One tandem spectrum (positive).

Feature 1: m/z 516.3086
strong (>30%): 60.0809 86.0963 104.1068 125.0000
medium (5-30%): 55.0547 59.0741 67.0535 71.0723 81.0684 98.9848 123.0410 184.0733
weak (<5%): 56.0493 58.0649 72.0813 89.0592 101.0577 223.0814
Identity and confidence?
Tentatively the lipid LPC 18:4 (C26H46NO7P, [M+H]+). Retention 56 s.
Fragment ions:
  125.0000 C2H6O4P+
  104.1068 C5H14NO+
  98.9848 H4O4P+
  86.0963 C5H12N+
  72.0813 C4H10N+
  67.0535 C5H7+
  60.0809 C3H10N+
  58.0649 C3H8N+
  56.0493 C3H6N+
  55.0547 C4H7+

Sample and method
Organism or sample type: Tunicata
Mass spectrometer: 6545 Q-TOF LC/MS
Preparation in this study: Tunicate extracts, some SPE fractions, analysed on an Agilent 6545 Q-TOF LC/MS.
This injection: method: Agilent 6545 Q-TOF LC/MS; material: tunicate
Title: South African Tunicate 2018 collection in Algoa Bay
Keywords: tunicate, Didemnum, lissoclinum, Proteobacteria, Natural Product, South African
